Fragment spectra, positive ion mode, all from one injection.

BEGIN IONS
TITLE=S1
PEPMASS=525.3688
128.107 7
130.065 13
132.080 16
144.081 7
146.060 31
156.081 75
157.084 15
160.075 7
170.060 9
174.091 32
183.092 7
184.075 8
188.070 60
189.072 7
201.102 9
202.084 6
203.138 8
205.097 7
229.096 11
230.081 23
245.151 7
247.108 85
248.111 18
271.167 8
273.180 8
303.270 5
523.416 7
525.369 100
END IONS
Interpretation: Ion C32H49N2O4+, likely [M+H]+ of C32H48N2O4; structure open. tR 7.9 min.
Peaks:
  128.107 = C7H14NO+
  130.065 = C9H8N+
  132.080 = C9H10N+
  144.081 = C10H10N+
  146.060 = C9H8NO+
  156.081 = C11H10N+
  160.075 = C10H10NO+
  170.060 = C11H8NO+
  174.091 = C11H12NO+
  183.092 = C12H11N2+
  184.075 = C12H10NO+
  188.070 = C11H10NO2+
  201.102 = C12H13N2O+
  203.138 = C9H19N2O3+
  205.097 = C11H13N2O2+
  229.096 = C13H13N2O2+
  230.081 = C13H12NO3+
  247.108 = C13H15N2O3+
  273.180 = C13H25N2O4+
  525.369 = C32H49N2O4+ precursor

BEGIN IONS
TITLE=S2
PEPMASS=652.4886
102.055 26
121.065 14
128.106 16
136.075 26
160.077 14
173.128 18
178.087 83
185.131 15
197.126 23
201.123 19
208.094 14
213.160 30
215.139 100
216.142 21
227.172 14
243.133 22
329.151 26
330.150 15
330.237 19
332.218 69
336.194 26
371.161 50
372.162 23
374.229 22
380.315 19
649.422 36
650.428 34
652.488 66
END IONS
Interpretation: By mass alone: 121.065 C8H9O+, 102.055 C4H8NO2+. tR 7.9 min.

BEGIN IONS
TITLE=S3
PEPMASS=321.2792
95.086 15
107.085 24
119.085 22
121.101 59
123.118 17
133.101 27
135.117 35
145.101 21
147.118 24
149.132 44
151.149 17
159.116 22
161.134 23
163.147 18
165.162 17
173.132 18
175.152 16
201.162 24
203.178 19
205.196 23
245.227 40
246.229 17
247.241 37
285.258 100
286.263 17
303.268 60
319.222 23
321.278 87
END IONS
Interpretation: Tentatively the lipid FA 21:3 (C21H36O2, [M+H]+). tR 7.9 min.
Peaks:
  95.086 = C7H11+
  107.085 = C8H11+
  119.085 = C9H11+
  121.101 = C9H13+
  133.101 = C10H13+
  135.117 = C10H15+
  145.101 = C11H13+
  149.132 = C11H17+
  163.147 = C12H19+
  173.132 = C13H17+
  205.196 = C15H25+
  245.227 = C18H29+ loss of C3H8O2
  247.241 = C18H31+ loss of C3H6O2
  285.258 = C21H33+ loss of 2 H2O
  303.268 = C21H35O+ loss of H2O
  321.278 = C21H37O2+ precursor

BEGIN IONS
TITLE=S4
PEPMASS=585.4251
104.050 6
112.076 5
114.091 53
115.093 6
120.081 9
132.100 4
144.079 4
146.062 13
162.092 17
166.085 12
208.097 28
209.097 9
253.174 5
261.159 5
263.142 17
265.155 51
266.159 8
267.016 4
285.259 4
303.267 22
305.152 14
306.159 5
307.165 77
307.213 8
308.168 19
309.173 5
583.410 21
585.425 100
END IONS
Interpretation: By mass alone: 120.081 C8H10N+, 112.076 C6H10NO+, 104.050 C7H6N+. tR 8.0 min.

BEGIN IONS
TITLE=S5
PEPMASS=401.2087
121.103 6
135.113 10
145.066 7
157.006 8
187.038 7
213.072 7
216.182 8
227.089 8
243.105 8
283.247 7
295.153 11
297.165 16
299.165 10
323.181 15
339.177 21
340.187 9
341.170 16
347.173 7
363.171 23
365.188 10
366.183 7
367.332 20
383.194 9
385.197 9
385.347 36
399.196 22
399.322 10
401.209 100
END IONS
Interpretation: Neutral losses: 2 H2O to 365.188. tR 8.0 min.

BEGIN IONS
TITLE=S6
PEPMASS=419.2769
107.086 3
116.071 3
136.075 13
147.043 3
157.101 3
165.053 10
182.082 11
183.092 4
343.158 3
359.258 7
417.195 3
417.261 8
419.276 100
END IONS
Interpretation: By mass alone: 157.101 C12H13+, 116.071 C5H10NO2+, 107.086 C8H11+. tR 8.0 min.

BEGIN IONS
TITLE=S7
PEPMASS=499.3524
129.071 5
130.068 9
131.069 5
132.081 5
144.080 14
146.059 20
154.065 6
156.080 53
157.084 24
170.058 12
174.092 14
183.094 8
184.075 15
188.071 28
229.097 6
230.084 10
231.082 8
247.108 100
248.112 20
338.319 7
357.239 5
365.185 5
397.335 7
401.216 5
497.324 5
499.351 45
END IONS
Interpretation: Tentative composition C30H47N2O4+. tR 8.0 min.
Structure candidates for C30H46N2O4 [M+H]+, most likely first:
  CCCCCCCCCC(=O)CCCCCCCCC(=O)NC(Cc1c[nH]c2ccccc12)C(=O)O (in silico), p=11%
  none of these, p=89%
Peaks:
  132.081 = C9H10N+
  144.080 = C10H10N+
  154.065 = C11H8N+
  174.092 = C11H12NO+
  184.075 = C12H10NO+
  188.071 = C11H10NO2+
  229.097 = C13H13N2O2+
  247.108 = C13H15N2O3+
  499.351 = C30H47N2O4+ precursor

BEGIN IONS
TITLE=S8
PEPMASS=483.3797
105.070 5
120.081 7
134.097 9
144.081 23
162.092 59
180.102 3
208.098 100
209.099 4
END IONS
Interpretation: By mass alone: 144.081 C10H10N+, 134.097 C9H12N+, 120.081 C8H10N+, 105.070 C8H9+. tR 8.0 min.

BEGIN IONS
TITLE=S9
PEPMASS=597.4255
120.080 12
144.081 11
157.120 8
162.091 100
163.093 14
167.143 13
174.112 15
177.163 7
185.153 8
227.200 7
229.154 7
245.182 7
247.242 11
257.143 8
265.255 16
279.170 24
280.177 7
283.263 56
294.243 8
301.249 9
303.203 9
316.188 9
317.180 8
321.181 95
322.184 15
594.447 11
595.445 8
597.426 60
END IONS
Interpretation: By mass alone: 167.143 C11H19O+, 144.081 C10H10N+, 120.080 C8H10N+. tR 8.1 min.

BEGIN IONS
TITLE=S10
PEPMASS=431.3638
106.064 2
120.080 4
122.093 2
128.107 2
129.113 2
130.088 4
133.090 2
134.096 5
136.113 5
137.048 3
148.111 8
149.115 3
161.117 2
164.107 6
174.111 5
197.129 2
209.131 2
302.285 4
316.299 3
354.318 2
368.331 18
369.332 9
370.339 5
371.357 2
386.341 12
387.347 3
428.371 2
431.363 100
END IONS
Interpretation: Neutral losses: CH3NO to 386.341. By mass alone: 164.107 C10H14NO+, 161.117 C8H17O3+, 148.111 C10H14N+, 134.096 C9H12N+, 129.113 C5H13N4+. tR 8.2 min.

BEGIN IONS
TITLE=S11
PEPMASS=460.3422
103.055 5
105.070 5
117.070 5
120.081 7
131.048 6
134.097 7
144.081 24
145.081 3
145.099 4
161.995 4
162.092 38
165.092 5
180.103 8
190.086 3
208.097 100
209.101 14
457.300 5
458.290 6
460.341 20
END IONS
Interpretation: Tentative composition C28H46NO4+. tR 8.2 min.
Peaks:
  103.055 = C8H7+
  105.070 = C8H9+
  117.070 = C9H9+
  120.081 = C8H10N+
  131.048 = C9H7O+
  134.097 = C9H12N+
  144.081 = C10H10N+
  162.092 = C10H12NO+
  208.097 = C11H14NO3+
  460.341 = C28H46NO4+ precursor

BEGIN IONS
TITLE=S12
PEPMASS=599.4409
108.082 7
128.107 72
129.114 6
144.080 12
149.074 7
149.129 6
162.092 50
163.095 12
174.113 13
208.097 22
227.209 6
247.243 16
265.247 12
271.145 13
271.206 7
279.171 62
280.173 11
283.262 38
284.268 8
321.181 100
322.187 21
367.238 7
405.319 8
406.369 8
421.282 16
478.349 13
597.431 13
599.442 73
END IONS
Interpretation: By mass alone: 174.113 C8H16NO3+, 149.129 C6H17N2O2+, 144.080 C10H10N+, 128.107 C7H14NO+. tR 8.2 min.

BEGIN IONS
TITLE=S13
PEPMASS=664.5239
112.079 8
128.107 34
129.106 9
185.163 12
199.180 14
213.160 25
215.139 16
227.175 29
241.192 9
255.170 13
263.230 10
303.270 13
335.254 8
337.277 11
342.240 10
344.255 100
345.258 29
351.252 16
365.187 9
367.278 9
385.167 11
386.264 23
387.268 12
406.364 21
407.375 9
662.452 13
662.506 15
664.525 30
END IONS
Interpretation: By mass alone: 128.107 C7H14NO+. tR 8.2 min.

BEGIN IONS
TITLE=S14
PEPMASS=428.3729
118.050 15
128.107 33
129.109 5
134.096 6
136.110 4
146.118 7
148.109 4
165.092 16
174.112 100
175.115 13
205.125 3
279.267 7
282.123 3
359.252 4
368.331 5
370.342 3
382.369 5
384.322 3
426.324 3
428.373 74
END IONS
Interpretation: Ranked ion formulas (unconfirmed): C25H50NO4+ (60% of fragment height). Top candidate: [M+H]+ of C25H49NO4. If C25H50NO4+: peaks explained: 382.369 C24H48NO2+, 279.267 C19H35O+, 174.112 C8H16NO3+, 146.118 C7H16NO2+, 134.096 C9H12N+, 128.107 C7H14NO+, 118.050 C4H8NO3+. tR 8.2 min.

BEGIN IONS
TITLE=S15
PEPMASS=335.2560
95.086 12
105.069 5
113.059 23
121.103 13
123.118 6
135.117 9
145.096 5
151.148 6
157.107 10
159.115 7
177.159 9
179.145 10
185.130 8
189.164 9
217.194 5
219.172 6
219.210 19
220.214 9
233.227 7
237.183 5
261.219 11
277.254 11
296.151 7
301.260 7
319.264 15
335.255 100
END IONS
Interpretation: Tentative composition C19H36NaO3+. This ion alone may not settle the call. tR 8.2 min.

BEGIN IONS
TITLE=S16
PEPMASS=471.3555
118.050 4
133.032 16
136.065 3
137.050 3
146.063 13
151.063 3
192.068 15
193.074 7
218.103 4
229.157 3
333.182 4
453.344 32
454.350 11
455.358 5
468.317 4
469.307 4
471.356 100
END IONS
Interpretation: Neutral losses: H2O to 453.344. By mass alone: 118.050 C4H8NO3+. tR 8.2 min.

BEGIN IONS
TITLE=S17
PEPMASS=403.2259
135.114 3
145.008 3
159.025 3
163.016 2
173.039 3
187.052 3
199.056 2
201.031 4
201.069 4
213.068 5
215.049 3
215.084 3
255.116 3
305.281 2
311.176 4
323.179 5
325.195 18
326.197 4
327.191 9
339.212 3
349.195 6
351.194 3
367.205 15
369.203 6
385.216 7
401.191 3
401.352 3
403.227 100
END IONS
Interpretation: Neutral losses: H2O to 385.216, 2 H2O to 367.205, 3 H2O to 349.195. tR 8.3 min.

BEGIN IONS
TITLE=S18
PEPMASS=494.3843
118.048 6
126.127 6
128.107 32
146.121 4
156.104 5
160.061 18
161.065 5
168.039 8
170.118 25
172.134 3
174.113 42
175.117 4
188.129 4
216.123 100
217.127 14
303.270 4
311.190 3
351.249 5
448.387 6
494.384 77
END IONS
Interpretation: Ranked ion formulas (unconfirmed): C29H52NO5+ (58% of fragment height). If C29H52NO5+: assigned ions: 216.123 C10H18NO4+, 174.113 C8H16NO3+, 170.118 C9H16NO2+, 160.061 C6H10NO4+, 128.107 C7H14NO+, 126.127 C8H16N+. tR 8.4 min.

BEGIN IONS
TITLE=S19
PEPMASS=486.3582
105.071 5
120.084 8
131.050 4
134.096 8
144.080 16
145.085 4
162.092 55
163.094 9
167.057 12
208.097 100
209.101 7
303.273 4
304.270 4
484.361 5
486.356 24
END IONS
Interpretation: Tentative composition C30H48NO4+. tR 8.4 min.
Peaks:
  134.096 = C9H12N+
  162.092 = C10H12NO+
  167.057 = C8H9NO3+•
  208.097 = C11H14NO3+
  486.356 = C30H48NO4+ precursor

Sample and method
Organism or sample type: Homo sapiens
MS platform: maXis
Study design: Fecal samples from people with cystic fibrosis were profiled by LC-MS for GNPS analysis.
Sample metadata: clinical group: cystic fibrosis; material: feces
Study: CF Fecal study
Accession: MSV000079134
